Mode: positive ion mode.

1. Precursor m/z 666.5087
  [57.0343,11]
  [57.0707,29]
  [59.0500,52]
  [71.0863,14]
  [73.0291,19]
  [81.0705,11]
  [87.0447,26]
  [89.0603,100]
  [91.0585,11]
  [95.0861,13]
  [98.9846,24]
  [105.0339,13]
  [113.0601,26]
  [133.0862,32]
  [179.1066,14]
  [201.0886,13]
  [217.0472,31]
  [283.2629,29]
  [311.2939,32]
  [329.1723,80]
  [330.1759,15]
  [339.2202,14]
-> Low-mass fragments fit 133.0862 C6H13O3+, 113.0601 C6H9O2+, 95.0861 C7H11+, 89.0603 C4H9O2+, 87.0447 C4H7O2+, 81.0705 C6H9+, 73.0291 C3H5O2+, 71.0863 C5H11+, 59.0500 C3H7O+, 57.0343 C3H5O+. Often a marker: 133.0862 (polyethylene glycol unit), 89.0603 (polyethylene glycol unit); isomers are possible. No confident formula. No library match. RT = 26.4 min

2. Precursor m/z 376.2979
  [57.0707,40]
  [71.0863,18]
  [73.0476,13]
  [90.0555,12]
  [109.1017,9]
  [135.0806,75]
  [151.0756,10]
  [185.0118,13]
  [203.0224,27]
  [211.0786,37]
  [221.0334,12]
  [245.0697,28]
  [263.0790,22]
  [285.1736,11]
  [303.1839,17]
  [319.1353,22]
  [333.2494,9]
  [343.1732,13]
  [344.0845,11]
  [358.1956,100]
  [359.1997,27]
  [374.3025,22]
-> Low-mass fragments fit 109.1017 C8H13+, 90.0555 C3H8NO2+, 71.0863 C5H11+, 57.0707 C4H9+. No confident formula. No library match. RT = 26.4 min

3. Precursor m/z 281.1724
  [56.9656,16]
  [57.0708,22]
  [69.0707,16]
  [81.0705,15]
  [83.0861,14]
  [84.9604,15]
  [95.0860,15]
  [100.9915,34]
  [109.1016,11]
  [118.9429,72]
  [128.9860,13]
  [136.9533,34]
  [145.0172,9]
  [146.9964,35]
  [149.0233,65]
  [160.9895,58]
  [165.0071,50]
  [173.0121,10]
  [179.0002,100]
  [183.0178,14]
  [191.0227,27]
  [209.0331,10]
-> Low-mass fragments fit 109.1016 C8H13+, 95.0860 C7H11+, 83.0861 C6H11+, 81.0705 C6H9+, 69.0707 C5H9+. No confident formula. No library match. RT = 26.4 min

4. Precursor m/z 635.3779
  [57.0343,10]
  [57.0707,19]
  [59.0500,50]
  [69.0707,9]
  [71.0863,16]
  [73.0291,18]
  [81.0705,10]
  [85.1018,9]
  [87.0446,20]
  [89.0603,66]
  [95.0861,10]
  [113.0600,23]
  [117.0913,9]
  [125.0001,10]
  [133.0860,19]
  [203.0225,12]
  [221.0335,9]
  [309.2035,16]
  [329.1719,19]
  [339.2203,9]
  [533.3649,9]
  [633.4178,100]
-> Low-mass fragments fit 117.0913 C6H13O2+, 113.0600 C6H9O2+, 95.0861 C7H11+, 89.0603 C4H9O2+, 87.0446 C4H7O2+, 85.1018 C6H13+, 81.0705 C6H9+, 73.0291 C3H5O2+, 71.0863 C5H11+, 69.0707 C5H9+, 59.0500 C3H7O+, 57.0707 C4H9+, 57.0343 C3H5O+. Often a marker: 89.0603 (polyethylene glycol unit); isomers are possible. No confident formula. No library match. RT = 26.4 min

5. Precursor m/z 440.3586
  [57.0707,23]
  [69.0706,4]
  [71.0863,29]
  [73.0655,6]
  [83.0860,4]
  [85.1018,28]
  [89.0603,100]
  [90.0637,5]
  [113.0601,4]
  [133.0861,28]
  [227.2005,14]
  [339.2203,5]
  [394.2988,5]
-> Low-mass fragments fit 133.0861 C6H13O3+, 89.0603 C4H9O2+, 85.1018 C6H13+, 73.0655 C4H9O+, 71.0863 C5H11+, 57.0707 C4H9+. Often a marker: 133.0861 (polyethylene glycol unit), 89.0603 (polyethylene glycol unit); isomers are possible. No confident formula. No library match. RT = 26.4 min

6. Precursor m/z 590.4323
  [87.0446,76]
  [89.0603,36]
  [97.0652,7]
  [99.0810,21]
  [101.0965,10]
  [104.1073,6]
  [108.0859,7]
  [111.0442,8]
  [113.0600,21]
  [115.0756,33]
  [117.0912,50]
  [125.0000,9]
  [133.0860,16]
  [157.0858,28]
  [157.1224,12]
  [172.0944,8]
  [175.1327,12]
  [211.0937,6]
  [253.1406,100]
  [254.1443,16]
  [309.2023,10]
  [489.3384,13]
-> Low-mass fragments fit 117.0912 C6H13O2+, 115.0756 C6H11O2+, 113.0600 C6H9O2+, 111.0442 C6H7O2+, 104.1073 C5H14NO+, 101.0965 C6H13O+, 99.0810 C6H11O+, 97.0652 C6H9O+, 89.0603 C4H9O2+, 87.0446 C4H7O2+. Often a marker: 89.0603 (polyethylene glycol unit); isomers are possible. No confident formula. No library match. RT = 26.4 min

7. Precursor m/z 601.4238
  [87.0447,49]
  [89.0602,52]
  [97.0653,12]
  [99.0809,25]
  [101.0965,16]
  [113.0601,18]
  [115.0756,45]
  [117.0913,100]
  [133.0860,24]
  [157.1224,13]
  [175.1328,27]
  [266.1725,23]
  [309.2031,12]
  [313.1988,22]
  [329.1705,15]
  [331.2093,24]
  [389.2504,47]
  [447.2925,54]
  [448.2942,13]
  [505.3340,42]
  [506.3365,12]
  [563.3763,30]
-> Low-mass fragments fit 117.0913 C6H13O2+, 115.0756 C6H11O2+, 113.0601 C6H9O2+, 101.0965 C6H13O+, 99.0809 C6H11O+, 97.0653 C6H9O+, 89.0602 C4H9O2+, 87.0447 C4H7O2+. Often a marker: 89.0602 (polyethylene glycol unit); isomers are possible. No confident formula. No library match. RT = 26.4 min

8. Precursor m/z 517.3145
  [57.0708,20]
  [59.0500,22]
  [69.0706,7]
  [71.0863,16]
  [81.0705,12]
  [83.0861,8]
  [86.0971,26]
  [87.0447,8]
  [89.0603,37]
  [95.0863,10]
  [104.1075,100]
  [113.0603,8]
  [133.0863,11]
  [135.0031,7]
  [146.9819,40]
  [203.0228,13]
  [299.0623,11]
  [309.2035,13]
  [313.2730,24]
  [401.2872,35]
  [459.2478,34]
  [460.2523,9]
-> Low-mass fragments fit 133.0863 C6H13O3+, 113.0603 C6H9O2+, 104.1075 C5H14NO+, 95.0863 C7H11+, 89.0603 C4H9O2+, 87.0447 C4H7O2+, 86.0971 C5H12N+, 83.0861 C6H11+, 81.0705 C6H9+, 71.0863 C5H11+, 69.0706 C5H9+, 59.0500 C3H7O+. Often a marker: 104.1075 (choline), 89.0603 (polyethylene glycol unit), 86.0971 (leucine or isoleucine immonium); isomers are possible. No confident formula. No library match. RT = 26.4 min

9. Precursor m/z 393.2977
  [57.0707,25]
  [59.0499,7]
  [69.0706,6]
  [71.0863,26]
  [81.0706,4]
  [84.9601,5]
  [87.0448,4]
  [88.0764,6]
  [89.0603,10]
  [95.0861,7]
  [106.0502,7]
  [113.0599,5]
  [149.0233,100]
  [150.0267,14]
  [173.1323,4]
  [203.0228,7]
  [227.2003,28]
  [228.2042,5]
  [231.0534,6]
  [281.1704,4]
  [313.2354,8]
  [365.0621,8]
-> Low-mass fragments fit 113.0599 C6H9O2+, 106.0502 C3H8NO3+, 95.0861 C7H11+, 89.0603 C4H9O2+, 88.0764 C4H10NO+, 71.0863 C5H11+, 69.0706 C5H9+, 59.0499 C3H7O+, 57.0707 C4H9+. No confident formula. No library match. RT = 26.4 min

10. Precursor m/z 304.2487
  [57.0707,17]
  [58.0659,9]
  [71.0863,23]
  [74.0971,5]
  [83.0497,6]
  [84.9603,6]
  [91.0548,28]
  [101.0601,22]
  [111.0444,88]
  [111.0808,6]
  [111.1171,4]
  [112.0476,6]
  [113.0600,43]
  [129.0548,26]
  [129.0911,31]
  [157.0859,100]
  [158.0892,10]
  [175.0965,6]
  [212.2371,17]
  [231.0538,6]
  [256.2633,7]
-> Low-mass fragments fit 101.0601 C5H9O2+, 91.0548 C7H7+, 83.0497 C5H7O+, 71.0863 C5H11+, 58.0659 C3H8N+, 57.0707 C4H9+. Often a marker: 91.0548 (benzyl or tropylium); isomers are possible. No confident formula. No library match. RT = 26.4 min

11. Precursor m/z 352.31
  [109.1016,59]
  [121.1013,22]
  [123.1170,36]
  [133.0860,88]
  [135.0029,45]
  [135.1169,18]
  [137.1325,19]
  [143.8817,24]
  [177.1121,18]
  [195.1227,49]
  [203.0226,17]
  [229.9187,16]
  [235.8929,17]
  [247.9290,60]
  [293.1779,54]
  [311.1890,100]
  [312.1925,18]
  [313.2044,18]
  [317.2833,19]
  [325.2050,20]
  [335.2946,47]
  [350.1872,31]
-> Low-mass fragments fit 137.1325 C10H17+, 135.1169 C10H15+, 123.1170 C9H15+, 121.1013 C9H13+, 109.1016 C8H13+. No confident formula. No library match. RT = 26.4 min

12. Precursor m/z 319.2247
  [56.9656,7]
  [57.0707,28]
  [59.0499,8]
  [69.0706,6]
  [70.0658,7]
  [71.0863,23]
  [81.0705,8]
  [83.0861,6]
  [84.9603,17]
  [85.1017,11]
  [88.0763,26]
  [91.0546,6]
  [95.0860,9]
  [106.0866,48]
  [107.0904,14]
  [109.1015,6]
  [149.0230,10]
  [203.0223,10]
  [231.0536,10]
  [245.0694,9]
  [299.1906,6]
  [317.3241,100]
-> Low-mass fragments fit 109.1015 C8H13+, 106.0866 C4H12NO2+, 95.0860 C7H11+, 91.0546 C7H7+, 88.0763 C4H10NO+, 85.1017 C6H13+, 83.0861 C6H11+, 81.0705 C6H9+, 71.0863 C5H11+, 70.0658 C4H8N+, 69.0706 C5H9+, 59.0499 C3H7O+, 57.0707 C4H9+. No confident formula. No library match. RT = 26.4 min

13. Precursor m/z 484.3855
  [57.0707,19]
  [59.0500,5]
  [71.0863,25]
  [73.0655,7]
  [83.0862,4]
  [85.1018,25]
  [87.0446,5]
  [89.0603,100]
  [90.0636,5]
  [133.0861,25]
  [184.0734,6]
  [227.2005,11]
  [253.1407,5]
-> Low-mass fragments fit 133.0861 C6H13O3+, 89.0603 C4H9O2+, 85.1018 C6H13+, 73.0655 C4H9O+, 71.0863 C5H11+. Often a marker: 133.0861 (polyethylene glycol unit), 89.0603 (polyethylene glycol unit); isomers are possible. No confident formula. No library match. RT = 26.4 min

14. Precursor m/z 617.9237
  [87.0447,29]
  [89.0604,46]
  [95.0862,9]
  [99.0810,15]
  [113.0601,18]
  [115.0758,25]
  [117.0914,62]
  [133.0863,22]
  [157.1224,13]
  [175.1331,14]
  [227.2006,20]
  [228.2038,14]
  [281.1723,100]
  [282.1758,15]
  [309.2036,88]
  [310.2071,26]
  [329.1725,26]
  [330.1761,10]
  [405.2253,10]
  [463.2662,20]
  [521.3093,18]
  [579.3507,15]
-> Low-mass fragments fit 133.0863 C6H13O3+, 117.0914 C6H13O2+, 115.0758 C6H11O2+, 113.0601 C6H9O2+, 99.0810 C6H11O+, 95.0862 C7H11+, 89.0604 C4H9O2+, 87.0447 C4H7O2+. Often a marker: 133.0863 (polyethylene glycol unit), 89.0604 (polyethylene glycol unit); isomers are possible. No confident formula. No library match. RT = 26.4 min

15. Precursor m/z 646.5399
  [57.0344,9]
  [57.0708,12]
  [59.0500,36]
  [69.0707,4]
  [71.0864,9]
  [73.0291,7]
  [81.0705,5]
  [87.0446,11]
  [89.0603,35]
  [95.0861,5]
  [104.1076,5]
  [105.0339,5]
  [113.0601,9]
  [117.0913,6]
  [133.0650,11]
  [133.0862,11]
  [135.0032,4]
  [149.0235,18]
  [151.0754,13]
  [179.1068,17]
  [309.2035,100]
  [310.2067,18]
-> Low-mass fragments fit 133.0862 C6H13O3+, 117.0913 C6H13O2+, 113.0601 C6H9O2+, 89.0603 C4H9O2+, 87.0446 C4H7O2+, 81.0705 C6H9+, 73.0291 C3H5O2+, 71.0864 C5H11+, 59.0500 C3H7O+. Often a marker: 89.0603 (polyethylene glycol unit); isomers are possible. No confident formula. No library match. RT = 26.4 min

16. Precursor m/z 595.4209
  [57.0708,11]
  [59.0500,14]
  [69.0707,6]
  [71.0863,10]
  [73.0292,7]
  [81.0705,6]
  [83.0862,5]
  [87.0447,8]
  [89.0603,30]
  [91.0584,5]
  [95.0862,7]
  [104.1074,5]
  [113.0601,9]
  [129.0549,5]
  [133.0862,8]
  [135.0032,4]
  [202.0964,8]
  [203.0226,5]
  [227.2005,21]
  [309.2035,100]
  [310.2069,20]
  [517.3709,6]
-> Low-mass fragments fit 133.0862 C6H13O3+, 129.0549 C6H9O3+, 113.0601 C6H9O2+, 104.1074 C5H14NO+, 95.0862 C7H11+, 89.0603 C4H9O2+, 87.0447 C4H7O2+, 81.0705 C6H9+, 73.0292 C3H5O2+, 71.0863 C5H11+, 69.0707 C5H9+, 59.0500 C3H7O+. Often a marker: 89.0603 (polyethylene glycol unit); isomers are possible. No confident formula. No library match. RT = 26.4 min

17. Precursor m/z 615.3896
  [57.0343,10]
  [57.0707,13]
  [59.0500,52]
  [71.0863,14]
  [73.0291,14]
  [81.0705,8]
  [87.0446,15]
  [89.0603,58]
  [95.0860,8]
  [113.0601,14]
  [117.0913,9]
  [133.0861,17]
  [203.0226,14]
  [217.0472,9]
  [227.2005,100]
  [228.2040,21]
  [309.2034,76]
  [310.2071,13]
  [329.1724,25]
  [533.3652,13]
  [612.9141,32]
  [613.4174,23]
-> Low-mass fragments fit 133.0861 C6H13O3+, 117.0913 C6H13O2+, 113.0601 C6H9O2+, 95.0860 C7H11+, 89.0603 C4H9O2+, 87.0446 C4H7O2+, 81.0705 C6H9+, 73.0291 C3H5O2+, 71.0863 C5H11+, 59.0500 C3H7O+, 57.0707 C4H9+, 57.0343 C3H5O+. Often a marker: 133.0861 (polyethylene glycol unit), 89.0603 (polyethylene glycol unit); isomers are possible. No confident formula. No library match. RT = 26.4 min

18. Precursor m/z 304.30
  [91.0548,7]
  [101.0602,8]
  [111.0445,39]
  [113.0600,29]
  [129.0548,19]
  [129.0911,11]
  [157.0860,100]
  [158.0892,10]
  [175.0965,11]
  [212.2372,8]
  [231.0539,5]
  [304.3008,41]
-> Low-mass fragments fit 101.0602 C5H9O2+, 91.0548 C7H7+. No confident formula. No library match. RT = 26.4 min

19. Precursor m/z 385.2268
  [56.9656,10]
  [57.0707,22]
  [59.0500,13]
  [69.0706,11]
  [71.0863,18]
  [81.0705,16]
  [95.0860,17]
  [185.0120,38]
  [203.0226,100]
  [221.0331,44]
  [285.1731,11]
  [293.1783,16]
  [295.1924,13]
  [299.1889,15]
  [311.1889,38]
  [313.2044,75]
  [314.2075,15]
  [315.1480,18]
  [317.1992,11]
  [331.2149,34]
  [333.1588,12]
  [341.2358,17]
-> Low-mass fragments fit 95.0860 C7H11+, 81.0705 C6H9+, 71.0863 C5H11+, 69.0706 C5H9+, 59.0500 C3H7O+, 57.0707 C4H9+. No confident formula. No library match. RT = 26.4 min

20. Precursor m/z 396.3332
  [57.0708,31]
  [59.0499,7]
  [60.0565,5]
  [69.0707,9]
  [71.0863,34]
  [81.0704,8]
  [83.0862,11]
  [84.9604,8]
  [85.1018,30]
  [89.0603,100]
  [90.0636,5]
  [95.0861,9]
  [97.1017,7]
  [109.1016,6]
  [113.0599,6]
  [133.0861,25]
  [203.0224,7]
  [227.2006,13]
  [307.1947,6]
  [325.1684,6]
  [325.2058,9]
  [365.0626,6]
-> Low-mass fragments fit 113.0599 C6H9O2+, 109.1016 C8H13+, 97.1017 C7H13+, 95.0861 C7H11+, 89.0603 C4H9O2+, 85.1018 C6H13+, 83.0862 C6H11+, 81.0704 C6H9+, 71.0863 C5H11+, 69.0707 C5H9+, 59.0499 C3H7O+. Often a marker: 89.0603 (polyethylene glycol unit); isomers are possible. No confident formula. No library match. RT = 26.5 min

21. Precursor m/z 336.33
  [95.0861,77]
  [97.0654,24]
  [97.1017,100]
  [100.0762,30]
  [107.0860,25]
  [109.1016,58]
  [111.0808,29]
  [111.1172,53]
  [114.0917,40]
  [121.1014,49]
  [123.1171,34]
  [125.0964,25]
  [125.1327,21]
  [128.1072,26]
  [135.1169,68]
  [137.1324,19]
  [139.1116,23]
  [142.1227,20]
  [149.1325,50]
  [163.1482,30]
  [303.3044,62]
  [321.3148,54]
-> Low-mass fragments fit 135.1169 C10H15+, 128.1072 C7H14NO+, 125.1327 C9H17+, 125.0964 C8H13O+, 123.1171 C9H15+, 121.1014 C9H13+, 114.0917 C6H12NO+, 111.1172 C8H15+, 111.0808 C7H11O+, 109.1016 C8H13+, 107.0860 C8H11+, 100.0762 C5H10NO+, 97.1017 C7H13+, 97.0654 C6H9O+, 95.0861 C7H11+. No confident formula. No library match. RT = 26.5 min

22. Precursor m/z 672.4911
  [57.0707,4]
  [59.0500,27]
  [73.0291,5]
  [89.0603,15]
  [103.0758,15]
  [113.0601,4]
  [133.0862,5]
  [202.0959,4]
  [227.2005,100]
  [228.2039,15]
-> Low-mass fragments fit 103.0758 C5H11O2+, 89.0603 C4H9O2+, 59.0500 C3H7O+. No confident formula. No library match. RT = 26.5 min

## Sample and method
Organism: Theonella swinhoei
Acquired on: Q Exactive
Preparation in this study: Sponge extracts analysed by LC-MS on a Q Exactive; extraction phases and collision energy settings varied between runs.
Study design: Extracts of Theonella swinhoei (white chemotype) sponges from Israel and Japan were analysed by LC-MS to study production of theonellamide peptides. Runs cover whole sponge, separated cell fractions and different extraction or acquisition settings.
Title: Theonella swinhoei (white chemotype)
